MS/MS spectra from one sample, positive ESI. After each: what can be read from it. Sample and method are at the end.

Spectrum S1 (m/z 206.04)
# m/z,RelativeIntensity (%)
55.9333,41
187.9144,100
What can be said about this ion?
Likely inorganic or metal-containing ion. This scan alone may not settle the call. It comes off at 0.8 min.

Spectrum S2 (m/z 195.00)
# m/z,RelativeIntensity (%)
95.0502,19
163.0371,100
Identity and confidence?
Likely inorganic or metal-containing ion. This scan alone may not settle the call. It comes off at 0.8 min.

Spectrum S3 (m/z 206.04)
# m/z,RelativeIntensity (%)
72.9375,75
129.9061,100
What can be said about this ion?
Likely inorganic or metal-containing ion. This scan alone may not settle the call. It comes off at 0.8 min.

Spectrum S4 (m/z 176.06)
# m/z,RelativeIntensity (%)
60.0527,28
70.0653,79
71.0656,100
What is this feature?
Likely inorganic or metal-containing ion. This scan alone may not settle the call. It comes off at 0.9 min.

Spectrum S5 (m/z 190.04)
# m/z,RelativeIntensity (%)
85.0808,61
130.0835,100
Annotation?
Likely inorganic or metal-containing ion. This scan alone may not settle the call. It comes off at 0.9 min.

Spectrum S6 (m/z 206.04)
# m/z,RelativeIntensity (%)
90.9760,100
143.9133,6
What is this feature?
Likely inorganic or metal-containing ion. This scan alone may not settle the call. It comes off at 0.9 min.

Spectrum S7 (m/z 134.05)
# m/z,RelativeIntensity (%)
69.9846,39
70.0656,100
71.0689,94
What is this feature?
Likely inorganic or metal-containing ion. This scan alone may not settle the call. It comes off at 0.9 min.

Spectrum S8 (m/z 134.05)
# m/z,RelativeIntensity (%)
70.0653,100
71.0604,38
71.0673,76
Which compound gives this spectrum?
Likely inorganic or metal-containing ion. This scan alone may not settle the call. It comes off at 1.0 min.

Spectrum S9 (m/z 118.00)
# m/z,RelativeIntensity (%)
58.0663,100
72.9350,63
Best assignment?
Likely inorganic or metal-containing ion. This scan alone may not settle the call. It comes off at 1.0 min.

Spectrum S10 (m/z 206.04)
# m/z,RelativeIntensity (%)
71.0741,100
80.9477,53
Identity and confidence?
Likely inorganic or metal-containing ion. This scan alone may not settle the call. It comes off at 1.0 min.

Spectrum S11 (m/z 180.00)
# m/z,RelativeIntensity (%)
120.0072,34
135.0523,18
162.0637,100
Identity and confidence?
Likely inorganic or metal-containing ion. This scan alone may not settle the call. It comes off at 1.0 min.

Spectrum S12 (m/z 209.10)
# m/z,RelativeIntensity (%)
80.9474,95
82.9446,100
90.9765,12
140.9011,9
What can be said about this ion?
Likely inorganic or metal-containing ion. It comes off at 1.0 min.

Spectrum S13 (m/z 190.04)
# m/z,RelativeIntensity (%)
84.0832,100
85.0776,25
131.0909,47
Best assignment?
Likely inorganic or metal-containing ion. This scan alone may not settle the call. It comes off at 1.0 min.

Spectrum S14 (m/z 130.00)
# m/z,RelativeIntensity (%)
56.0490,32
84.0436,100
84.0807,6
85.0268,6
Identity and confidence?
Likely inorganic or metal-containing ion. This scan alone may not settle the call. It comes off at 1.1 min.

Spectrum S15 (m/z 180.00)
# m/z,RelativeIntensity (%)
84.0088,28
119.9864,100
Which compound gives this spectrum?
Likely inorganic or metal-containing ion. This scan alone may not settle the call. It comes off at 1.1 min.

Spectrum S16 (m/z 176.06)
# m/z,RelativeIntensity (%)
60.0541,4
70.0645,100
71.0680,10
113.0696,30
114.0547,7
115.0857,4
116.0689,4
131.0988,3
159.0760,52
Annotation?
Likely inorganic or metal-containing ion. This scan alone may not settle the call. It comes off at 1.1 min.

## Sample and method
Sample origin: Mus musculus
Acquired on: ABI Sciex 5600 TripleTOF
Genotype: wild type
Treatment: PCB126
Material: serum
Data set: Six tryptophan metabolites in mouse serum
